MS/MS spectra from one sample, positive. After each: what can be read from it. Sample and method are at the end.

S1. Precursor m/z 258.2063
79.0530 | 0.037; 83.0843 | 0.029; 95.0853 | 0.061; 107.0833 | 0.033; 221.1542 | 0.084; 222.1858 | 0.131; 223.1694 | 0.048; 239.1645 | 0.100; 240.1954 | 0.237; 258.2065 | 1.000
C14H28NO3+; most likely C14H27NO3 as [M+H]+. No structure assigned. Observed at 154 s.
Peaks:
  79.0530 C6H7+
  95.0853 C7H11+
  223.1694 C14H23O2+ loss of H2O + NH3
  240.1954 C14H26NO2+ loss of H2O
  258.2065 C14H28NO3+ precursor

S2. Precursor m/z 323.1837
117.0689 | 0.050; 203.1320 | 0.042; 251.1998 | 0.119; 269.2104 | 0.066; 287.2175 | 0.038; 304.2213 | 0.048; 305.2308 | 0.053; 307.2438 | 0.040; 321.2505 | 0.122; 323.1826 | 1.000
Low-mass fragments fit 117.0689 C9H9+. Formula: undetermined. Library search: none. Observed at 176 s.

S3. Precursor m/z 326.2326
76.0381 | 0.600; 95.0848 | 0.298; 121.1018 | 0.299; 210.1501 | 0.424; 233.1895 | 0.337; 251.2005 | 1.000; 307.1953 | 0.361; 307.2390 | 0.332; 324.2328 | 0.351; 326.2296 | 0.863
Losses from the precursor: C2H5NO2 to 251.2005. Low-mass fragments fit 95.0848 C7H11+. Formula: undetermined. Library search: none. Observed at 156 s.

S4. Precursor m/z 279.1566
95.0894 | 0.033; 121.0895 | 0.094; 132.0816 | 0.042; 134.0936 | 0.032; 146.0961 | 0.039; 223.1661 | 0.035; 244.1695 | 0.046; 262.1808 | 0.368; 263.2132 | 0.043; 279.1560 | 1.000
Ion formula probably C14H24NaO4+. The call may need more than this one scan. Observed at 161 s.

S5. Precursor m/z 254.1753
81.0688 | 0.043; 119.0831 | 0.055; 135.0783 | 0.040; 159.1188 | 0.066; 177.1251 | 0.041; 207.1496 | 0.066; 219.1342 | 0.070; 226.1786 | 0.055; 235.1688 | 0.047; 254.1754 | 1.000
Ion formula probably C14H24NO3+. Observed at 155 s.

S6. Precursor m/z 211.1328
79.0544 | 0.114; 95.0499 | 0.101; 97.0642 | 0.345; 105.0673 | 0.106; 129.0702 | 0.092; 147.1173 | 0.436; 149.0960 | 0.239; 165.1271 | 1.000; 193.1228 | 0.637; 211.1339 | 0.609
Losses from the precursor: H2O to 193.1228, CH2O2 to 165.1271, CH2O2 + H2O to 147.1173. Low-mass fragments fit 165.1271 C11H17O+, 149.0960 C10H13O+, 79.0544 C6H7+. Formula: undetermined. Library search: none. Observed at 158 s.

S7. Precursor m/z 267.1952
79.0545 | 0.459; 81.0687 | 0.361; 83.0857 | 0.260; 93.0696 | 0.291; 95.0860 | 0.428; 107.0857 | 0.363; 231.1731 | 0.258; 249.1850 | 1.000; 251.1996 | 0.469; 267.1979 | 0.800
Losses from the precursor: H2O to 249.1850, 2 H2O to 231.1731. Low-mass fragments fit 107.0857 C8H11+, 95.0860 C7H11+, 93.0696 C7H9+, 83.0857 C6H11+, 79.0545 C6H7+. Formula: undetermined. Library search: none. Observed at 178 s.

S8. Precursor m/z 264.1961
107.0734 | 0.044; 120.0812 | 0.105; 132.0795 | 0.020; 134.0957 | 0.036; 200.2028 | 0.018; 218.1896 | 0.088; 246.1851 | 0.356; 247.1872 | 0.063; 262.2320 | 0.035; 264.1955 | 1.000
[M+H]+ of C16H25NO2; best candidate, uncertain: 10-(6-methyl-2-pyridinyl)decanoic acid, Cc1cccc(CCCCCCCCCC(=O)O)n1. Observed at 156 s.
Peaks:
  107.0734 C7H9N+•
  120.0812 C8H10N+
  132.0795 C9H10N+
  134.0957 C9H12N+
  218.1896 C15H24N+ loss of CH2O2
  246.1851 C16H24NO+ loss of H2O
  264.1955 C16H26NO2+ precursor
Candidates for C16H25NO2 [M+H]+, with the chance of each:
  52% 10-(6-methyl-2-pyridinyl)decanoic acid, Cc1cccc(CCCCCCCCCC(=O)O)n1
  48% something else

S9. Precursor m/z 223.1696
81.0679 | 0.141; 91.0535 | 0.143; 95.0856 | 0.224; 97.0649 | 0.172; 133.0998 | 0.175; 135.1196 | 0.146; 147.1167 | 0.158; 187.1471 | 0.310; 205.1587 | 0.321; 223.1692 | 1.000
C14H23O2+; most likely C14H22O2 as [M+H]+. No structure assigned. Observed at 170 s.
Peaks:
  91.0535 C7H7+
  95.0856 C7H11+
  97.0649 C6H9O+
  147.1167 C11H15+ loss of C3H8O2
  187.1471 C14H19+ loss of 2 H2O
  205.1587 C14H21O+ loss of H2O
  223.1692 C14H23O2+ precursor

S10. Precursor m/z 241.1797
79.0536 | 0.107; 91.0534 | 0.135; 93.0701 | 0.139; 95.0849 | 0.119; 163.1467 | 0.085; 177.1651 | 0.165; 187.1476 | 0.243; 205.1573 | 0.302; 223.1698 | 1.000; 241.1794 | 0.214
Ion formula C14H25O3+; adduct and structure open. This scan alone may not settle the call. Observed at 171 s.

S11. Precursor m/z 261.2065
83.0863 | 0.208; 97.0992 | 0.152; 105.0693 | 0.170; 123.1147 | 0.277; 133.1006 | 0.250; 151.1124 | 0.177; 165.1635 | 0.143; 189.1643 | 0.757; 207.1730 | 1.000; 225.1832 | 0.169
Ion formula probably C14H29O4+. This scan alone may not settle the call. Observed at 171 s.

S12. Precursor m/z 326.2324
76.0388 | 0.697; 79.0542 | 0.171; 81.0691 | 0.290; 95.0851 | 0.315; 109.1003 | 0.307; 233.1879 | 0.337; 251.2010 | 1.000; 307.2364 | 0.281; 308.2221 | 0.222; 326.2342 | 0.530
Losses from the precursor: H2O to 308.2221, C2H5NO2 to 251.2010. Low-mass fragments fit 109.1003 C8H13+, 95.0851 C7H11+, 81.0691 C6H9+, 79.0542 C6H7+, 76.0388 C2H6NO2+. Formula: undetermined. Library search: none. Observed at 155 s.

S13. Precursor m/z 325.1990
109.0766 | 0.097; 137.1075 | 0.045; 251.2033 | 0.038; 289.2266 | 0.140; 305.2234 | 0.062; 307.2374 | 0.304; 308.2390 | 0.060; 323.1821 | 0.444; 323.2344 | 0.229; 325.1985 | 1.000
Low-mass fragments fit 137.1075 C8H13N2+. Formula: undetermined. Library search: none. Observed at 163 s.

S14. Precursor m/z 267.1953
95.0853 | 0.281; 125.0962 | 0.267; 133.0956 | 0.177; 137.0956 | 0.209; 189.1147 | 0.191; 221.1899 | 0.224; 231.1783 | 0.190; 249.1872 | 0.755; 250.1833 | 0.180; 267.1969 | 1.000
Losses from the precursor: CH2O2 to 221.1899. Low-mass fragments fit 137.0956 C9H13O+, 125.0962 C8H13O+, 95.0853 C7H11+. Formula: undetermined. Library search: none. Observed at 162 s.

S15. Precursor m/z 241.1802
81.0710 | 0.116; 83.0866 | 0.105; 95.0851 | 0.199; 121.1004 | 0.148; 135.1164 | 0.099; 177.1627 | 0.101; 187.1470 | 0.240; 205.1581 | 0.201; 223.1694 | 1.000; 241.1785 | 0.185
C14H25O3+; most likely C14H24O3 as [M+H]+. No structure assigned. Observed at 170 s.
Peaks:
  95.0851 C7H11+
  121.1004 C9H13+
  135.1164 C10H15+
  177.1627 C13H21+ loss of CH2O2 + H2O
  187.1470 C14H19+ loss of 3 H2O
  205.1581 C14H21O+ loss of 2 H2O
  223.1694 C14H23O2+ loss of H2O
  241.1785 C14H25O3+ precursor

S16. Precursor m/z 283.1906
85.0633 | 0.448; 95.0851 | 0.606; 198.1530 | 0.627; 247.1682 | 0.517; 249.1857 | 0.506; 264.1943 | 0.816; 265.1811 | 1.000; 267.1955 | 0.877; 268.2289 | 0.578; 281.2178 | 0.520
Ion formula probably C16H27O4+. Observed at 178 s.

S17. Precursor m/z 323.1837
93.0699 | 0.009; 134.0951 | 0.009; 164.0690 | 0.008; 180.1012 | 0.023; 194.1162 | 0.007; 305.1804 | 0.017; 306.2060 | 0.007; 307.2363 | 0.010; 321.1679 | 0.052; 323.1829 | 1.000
Low-mass fragments fit 93.0699 C7H9+. Formula: undetermined. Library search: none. Observed at 170 s.

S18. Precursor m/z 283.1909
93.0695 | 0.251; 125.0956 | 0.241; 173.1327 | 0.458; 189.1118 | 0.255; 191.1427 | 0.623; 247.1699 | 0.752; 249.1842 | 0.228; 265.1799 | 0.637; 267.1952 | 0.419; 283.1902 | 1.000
C16H27O4+; most likely C16H26O4 as [M+H]+. No structure assigned. Observed at 170 s.
Peaks:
  93.0695 C7H9+
  125.0956 C8H13O+
  173.1327 C13H17+
  189.1118 C9H17O4+ loss of C7H10
  191.1427 C13H19O+ loss of C3H8O3
  265.1799 C16H25O3+ loss of H2O
  283.1902 C16H27O4+ precursor

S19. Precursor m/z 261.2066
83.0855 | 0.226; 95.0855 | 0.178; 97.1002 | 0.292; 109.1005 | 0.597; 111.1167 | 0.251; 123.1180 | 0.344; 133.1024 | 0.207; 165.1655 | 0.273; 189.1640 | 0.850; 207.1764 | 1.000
Ion formula probably C14H29O4+. This scan alone may not settle the call. Observed at 170 s.
Peaks:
  83.0855 C6H11+
  95.0855 C7H11+
  97.1002 C7H13+
  109.1005 C8H13+
  111.1167 C8H15+
  189.1640 C14H21+ loss of H8O4
Candidates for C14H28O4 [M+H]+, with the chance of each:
  10% 3,11-dihydroxy-6,8-dimethyldodecanoic acid, CC(O)CCC(C)CC(C)CCC(O)CC(=O)O
  9% 10,13-dihydroxytetradecanoic acid, CC(O)CCC(O)CCCCCCCCC(=O)O
  7% Ipurolic acid, CCCC(O)CCCCCCCC(O)CC(=O)O
  4% 3,14-dihydroxymyristic acid, O=C(O)CC(O)CCCCCCCCCCCO
  4% 3,13-dihydroxymyristic acid, CC(O)CCCCCCCCCC(O)CC(=O)O
  66% something else

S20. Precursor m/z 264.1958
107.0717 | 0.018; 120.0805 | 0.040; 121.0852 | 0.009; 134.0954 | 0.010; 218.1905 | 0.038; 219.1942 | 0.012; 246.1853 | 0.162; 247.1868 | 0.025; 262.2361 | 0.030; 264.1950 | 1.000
[M+H]+ of C16H25NO2; best candidate, uncertain: 10-(6-methyl-2-pyridinyl)decanoic acid, Cc1cccc(CCCCCCCCCC(=O)O)n1. Observed at 159 s.
Peaks:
  107.0717 C7H9N+•
  120.0805 C8H10N+
  134.0954 C9H12N+
  218.1905 C15H24N+ loss of CH2O2
  246.1853 C16H24NO+ loss of H2O
  264.1950 C16H26NO2+ precursor
Candidates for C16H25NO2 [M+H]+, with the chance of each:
  53% 10-(6-methyl-2-pyridinyl)decanoic acid, Cc1cccc(CCCCCCCCCC(=O)O)n1
  47% something else

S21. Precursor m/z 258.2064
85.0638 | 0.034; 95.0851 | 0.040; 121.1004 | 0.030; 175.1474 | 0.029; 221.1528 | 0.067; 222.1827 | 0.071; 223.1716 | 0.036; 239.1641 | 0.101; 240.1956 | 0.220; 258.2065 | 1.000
C14H28NO3+; most likely C14H27NO3 as [M+H]+. No structure assigned. Observed at 155 s.
Peaks:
  85.0638 C5H9O+
  95.0851 C7H11+
  121.1004 C9H13+
  175.1474 C13H19+ loss of CH9NO3
  240.1956 C14H26NO2+ loss of H2O
  258.2065 C14H28NO3+ precursor

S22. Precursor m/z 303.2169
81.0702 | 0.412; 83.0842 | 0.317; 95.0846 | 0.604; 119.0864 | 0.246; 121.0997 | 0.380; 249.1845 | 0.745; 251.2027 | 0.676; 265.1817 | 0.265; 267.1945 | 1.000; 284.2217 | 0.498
Ion formula probably C16H31O5+. Observed at 173 s.

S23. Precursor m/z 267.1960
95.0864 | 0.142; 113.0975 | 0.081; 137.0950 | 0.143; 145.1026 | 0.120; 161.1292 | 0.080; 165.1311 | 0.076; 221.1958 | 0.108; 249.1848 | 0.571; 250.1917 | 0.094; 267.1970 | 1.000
Losses from the precursor: H2O to 249.1848. Candidate ion formulas, none certain: C16H27O3+ (score 0.87, explains 36%). If right, neutral C16H26O3, [M+H]+. If C16H27O3+: assigned ions: 249.1848 C16H25O2+, 137.0950 C9H13O+. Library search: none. Observed at 172 s.

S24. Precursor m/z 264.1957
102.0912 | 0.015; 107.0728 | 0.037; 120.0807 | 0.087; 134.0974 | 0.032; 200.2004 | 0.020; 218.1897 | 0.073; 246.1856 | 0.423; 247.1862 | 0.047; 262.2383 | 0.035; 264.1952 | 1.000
[M+H]+ of C16H25NO2; best candidate, uncertain: 10-(6-methyl-2-pyridinyl)decanoic acid, Cc1cccc(CCCCCCCCCC(=O)O)n1. Observed at 158 s.
Peaks:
  120.0807 C8H10N+
  218.1897 C15H24N+ loss of CH2O2
  246.1856 C16H24NO+ loss of H2O
  264.1952 C16H26NO2+ precursor
Candidates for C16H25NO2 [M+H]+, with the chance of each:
  52% 10-(6-methyl-2-pyridinyl)decanoic acid, Cc1cccc(CCCCCCCCCC(=O)O)n1
  48% something else

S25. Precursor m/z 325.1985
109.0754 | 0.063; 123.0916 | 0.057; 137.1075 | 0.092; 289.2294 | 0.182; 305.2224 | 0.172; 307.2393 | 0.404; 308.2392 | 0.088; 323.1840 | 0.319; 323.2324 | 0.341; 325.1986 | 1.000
Low-mass fragments fit 137.1075 C8H13N2+, 123.0916 C7H11N2+, 109.0754 C6H9N2+. Formula: undetermined. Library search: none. Observed at 162 s.

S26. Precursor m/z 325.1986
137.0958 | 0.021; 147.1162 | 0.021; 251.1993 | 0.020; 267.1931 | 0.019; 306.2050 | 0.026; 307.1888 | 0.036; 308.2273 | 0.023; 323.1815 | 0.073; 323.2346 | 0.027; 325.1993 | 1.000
Ion formula probably C16H30NaO5+. Observed at 178 s.

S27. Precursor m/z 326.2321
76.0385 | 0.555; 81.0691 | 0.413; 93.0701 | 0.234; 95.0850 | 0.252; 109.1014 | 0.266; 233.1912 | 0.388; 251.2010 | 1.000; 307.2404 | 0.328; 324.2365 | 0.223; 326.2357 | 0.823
Candidate ion formulas, none certain: C18H32NO4+ (score 0.94, explains 56%). If right, neutral C18H31NO4, [M+H]+. If C18H32NO4+: fragment formulas: 251.2010 C16H27O2+, 109.1014 C8H13+, 95.0850 C7H11+, 93.0701 C7H9+, 81.0691 C6H9+, 76.0385 C2H6NO2+. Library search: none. Observed at 155 s.

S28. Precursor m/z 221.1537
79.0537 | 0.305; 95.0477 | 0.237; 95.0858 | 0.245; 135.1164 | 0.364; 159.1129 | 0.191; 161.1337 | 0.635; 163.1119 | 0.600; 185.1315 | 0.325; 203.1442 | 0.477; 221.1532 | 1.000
Ion formula C14H21O2+; adduct and structure open. Observed at 161 s.

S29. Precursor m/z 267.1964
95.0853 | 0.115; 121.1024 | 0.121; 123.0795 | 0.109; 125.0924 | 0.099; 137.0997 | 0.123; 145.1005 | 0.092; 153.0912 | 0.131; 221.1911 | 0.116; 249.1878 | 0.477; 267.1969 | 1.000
Losses from the precursor: CH2O2 to 221.1911. Low-mass fragments fit 153.0912 C9H13O2+, 95.0853 C7H11+. Formula: undetermined. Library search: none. Observed at 171 s.

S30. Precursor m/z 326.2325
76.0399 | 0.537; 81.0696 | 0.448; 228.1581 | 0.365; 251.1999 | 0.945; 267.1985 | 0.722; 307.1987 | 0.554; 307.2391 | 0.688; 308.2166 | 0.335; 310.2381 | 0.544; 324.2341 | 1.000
Ion formula C18H32NO4+; adduct and structure open. Observed at 157 s.

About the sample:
Organism: Homo sapiens
MS platform: maXis
Sample metadata: treatment: diet with more than 30 types of plants; method: maXis QTOF LC-MS
Project: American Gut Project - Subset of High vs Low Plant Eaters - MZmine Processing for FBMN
